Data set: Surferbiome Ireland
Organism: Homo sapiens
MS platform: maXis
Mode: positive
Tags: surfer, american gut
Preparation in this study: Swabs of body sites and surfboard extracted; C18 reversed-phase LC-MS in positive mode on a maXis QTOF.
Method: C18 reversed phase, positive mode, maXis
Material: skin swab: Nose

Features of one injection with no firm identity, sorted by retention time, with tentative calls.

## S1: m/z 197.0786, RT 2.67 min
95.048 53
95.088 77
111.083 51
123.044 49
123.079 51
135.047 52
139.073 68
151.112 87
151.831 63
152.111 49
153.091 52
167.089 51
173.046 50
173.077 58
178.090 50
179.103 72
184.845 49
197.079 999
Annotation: Best ion formula, uncertain: C8H14NaO4+. This scan alone may not settle the call.

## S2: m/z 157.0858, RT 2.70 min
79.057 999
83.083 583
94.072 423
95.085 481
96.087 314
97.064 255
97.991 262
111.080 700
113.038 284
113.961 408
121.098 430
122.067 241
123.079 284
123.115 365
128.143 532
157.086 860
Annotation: Best ion formula, uncertain: C8H13O3+. Some main peaks are unassigned, so the spectrum may be mixed.

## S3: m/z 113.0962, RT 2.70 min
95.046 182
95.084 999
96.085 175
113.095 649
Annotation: Best ion formula, uncertain: C7H13O+. This scan alone may not settle the call.

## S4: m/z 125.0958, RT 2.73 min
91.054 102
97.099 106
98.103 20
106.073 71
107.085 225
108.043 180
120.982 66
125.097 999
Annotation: Best ion formula, uncertain: C8H13O+.

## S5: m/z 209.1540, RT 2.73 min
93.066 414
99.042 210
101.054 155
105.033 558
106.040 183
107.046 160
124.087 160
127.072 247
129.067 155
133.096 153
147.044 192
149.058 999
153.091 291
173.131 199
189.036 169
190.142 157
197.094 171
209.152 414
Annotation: Best ion formula, uncertain: C13H21O2+. Some main peaks are unassigned, so the spectrum may be mixed.

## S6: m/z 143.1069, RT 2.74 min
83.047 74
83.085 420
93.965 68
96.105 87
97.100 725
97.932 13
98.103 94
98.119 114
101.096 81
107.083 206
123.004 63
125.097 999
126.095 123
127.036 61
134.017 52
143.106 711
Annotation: C8H15O2+; most likely C8H14O2 as [M+H]+. No structure assigned. This scan alone may not settle the call.
Peak assignments: 83.085 = C6H11+ loss of C2H4O2; 97.100 = C7H13+ loss of CH2O2; 101.096 = C6H13O+ loss of C2H2O; 125.097 = C8H13O+ loss of H2O; 143.106 = precursor
Possible structures for C8H14O2 [M+H]+ (probability): 4,6-dimethyloxepan-2-one, CC1COC(=O)CC(C)C1 0.10; CCCC1CCCC(=O)O1 0.09; gamma-Octanolactone, CCCCC1CCC(=O)O1 0.06; not listed 0.75

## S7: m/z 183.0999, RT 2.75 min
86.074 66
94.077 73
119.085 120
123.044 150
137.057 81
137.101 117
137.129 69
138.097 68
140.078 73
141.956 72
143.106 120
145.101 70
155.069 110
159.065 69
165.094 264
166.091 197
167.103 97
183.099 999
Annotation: Best ion formula, uncertain: C6H11N6O+. This scan alone may not settle the call.

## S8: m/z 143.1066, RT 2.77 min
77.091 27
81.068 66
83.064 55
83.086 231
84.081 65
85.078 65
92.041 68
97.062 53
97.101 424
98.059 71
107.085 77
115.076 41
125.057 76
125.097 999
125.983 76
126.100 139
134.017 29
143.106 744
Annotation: C8H15O2+; most likely C8H14O2 as [M+H]+. No structure assigned. This scan alone may not settle the call.
Peak assignments: 83.086 = C6H11+ loss of C2H4O2; 97.101 = C7H13+ loss of CH2O2; 107.085 = C8H11+ loss of 2 H2O; 115.076 = C6H11O2+ loss of C2H4; 125.097 = C8H13O+ loss of H2O; 143.106 = precursor
Possible structures for C8H14O2 [M+H]+ (probability): gamma-Octanolactone, CCCCC1CCC(=O)O1 0.09; CCCC1CCCC(=O)O1 0.04; not listed 0.87

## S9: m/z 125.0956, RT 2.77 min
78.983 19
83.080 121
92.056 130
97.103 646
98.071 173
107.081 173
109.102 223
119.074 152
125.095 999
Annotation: Best ion formula, uncertain: C8H13O+. This scan alone may not settle the call.

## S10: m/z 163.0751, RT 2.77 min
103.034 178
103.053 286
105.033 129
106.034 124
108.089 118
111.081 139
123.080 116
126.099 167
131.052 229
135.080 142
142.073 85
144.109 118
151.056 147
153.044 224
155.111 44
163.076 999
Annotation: Best ion formula, uncertain: C10H11O2+. This scan alone may not settle the call.

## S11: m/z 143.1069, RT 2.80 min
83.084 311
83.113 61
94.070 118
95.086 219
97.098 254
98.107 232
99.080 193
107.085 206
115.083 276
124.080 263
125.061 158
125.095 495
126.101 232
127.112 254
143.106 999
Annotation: C8H15O2+; most likely C8H14O2 as [M+H]+. No structure assigned.

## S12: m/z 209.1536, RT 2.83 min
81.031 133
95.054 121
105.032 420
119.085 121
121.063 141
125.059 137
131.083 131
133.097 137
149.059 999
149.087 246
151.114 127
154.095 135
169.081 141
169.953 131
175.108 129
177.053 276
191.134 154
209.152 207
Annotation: Best ion formula, uncertain: C13H21O2+. Some main peaks are unassigned, so the spectrum may be mixed.

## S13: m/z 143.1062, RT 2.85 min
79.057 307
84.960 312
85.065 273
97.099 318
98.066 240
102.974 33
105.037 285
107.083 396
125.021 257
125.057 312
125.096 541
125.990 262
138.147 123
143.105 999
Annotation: C8H15O2+; most likely C8H14O2 as [M+H]+. No structure assigned.

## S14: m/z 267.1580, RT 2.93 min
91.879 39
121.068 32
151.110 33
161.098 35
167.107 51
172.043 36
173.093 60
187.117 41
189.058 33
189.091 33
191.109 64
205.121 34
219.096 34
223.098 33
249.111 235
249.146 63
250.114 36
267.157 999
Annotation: Best ion formula, uncertain: C15H23O4+. This scan alone may not settle the call.

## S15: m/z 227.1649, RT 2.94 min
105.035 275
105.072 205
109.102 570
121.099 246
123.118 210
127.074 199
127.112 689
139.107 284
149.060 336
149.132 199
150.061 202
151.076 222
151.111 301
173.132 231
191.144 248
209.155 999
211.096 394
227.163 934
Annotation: Ion formula C13H23O3+; adduct and structure open.

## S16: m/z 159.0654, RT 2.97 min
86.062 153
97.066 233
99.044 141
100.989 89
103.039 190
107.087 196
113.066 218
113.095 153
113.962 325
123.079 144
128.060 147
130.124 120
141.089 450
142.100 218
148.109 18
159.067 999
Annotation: Neutral losses: C2H4O2 to 99.044. By mass alone: 103.039 C4H7O3+, 99.044 C5H7O2+. No confident formula. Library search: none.

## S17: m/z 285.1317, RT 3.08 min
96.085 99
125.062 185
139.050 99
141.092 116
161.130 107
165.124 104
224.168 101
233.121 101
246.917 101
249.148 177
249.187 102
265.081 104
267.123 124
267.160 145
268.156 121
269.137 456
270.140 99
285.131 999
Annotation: Best ion formula, uncertain: C12H22NaO6+. This scan alone may not settle the call.

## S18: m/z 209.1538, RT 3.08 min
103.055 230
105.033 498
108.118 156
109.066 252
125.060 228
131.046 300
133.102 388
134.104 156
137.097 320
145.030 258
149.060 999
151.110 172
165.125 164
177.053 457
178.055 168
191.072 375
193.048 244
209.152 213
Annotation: Best ion formula, uncertain: C13H21O2+.

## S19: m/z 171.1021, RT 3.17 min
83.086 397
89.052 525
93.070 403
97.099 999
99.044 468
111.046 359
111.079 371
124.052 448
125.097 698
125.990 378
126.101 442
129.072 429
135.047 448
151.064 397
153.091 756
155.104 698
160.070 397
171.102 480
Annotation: C9H15O3+; most likely C9H14O3 as [M+H]+. No structure assigned. Some main peaks are unassigned, so the spectrum may be mixed.

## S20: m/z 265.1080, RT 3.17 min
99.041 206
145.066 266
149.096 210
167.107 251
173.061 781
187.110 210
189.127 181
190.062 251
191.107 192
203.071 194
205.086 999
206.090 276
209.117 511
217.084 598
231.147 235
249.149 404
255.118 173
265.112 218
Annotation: Ion formula C14H17O5+; adduct and structure open.

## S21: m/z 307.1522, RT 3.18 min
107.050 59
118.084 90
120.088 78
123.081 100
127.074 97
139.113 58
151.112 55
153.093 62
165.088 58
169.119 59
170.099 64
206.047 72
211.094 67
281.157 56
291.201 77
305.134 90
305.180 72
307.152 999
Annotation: Best ion formula, uncertain: C15H24NaO5+.

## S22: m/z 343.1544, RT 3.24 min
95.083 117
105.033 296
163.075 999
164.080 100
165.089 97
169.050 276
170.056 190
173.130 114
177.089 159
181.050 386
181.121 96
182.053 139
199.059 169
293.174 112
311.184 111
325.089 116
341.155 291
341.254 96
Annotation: C20H23O5+; most likely C20H22O5 as [M+H]+. No structure assigned.
Peak assignments: 105.033 = C7H5O+; 163.075 = C10H11O2+; 169.050 = C8H9O4+; 170.056 = C8H10O4+•; 181.050 = C9H9O4+; 181.121 = C11H17O2+; 199.059 = C9H11O5+
Possible structures for C20H22O5 [M+H]+ (probability): Di(propylene glycol) dibenzoate, CC(COCC(C)OC(=O)c1ccccc1)OC(=O)c1ccccc1 0.41; 3-(3-benzoyloxypropoxy)propyl benzoate, O=C(OCCCOCCCOC(=O)c1ccccc1)c1ccccc1 0.12; 2-(2-benzoyloxypropoxy)propyl benzoate, CC(COC(=O)c1ccccc1)OCC(C)OC(=O)c1ccccc1 0.07; not listed 0.40

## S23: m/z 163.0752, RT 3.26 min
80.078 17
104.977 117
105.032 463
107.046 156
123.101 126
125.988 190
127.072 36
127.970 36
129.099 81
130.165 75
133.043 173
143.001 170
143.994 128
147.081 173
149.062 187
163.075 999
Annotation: Ion formula C10H11O2+; adduct and structure open. This scan alone may not settle the call. Some main peaks are unassigned, so the spectrum may be mixed.

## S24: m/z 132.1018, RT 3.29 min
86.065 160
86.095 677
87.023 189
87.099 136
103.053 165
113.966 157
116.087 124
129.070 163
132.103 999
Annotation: Ion formula C6H14NO2+; adduct and structure open.

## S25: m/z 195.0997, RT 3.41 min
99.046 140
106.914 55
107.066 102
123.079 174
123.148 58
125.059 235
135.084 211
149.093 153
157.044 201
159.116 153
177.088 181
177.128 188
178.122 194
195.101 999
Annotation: Ion formula C9H16NaO3+; adduct and structure open. This ion alone may not settle the call.
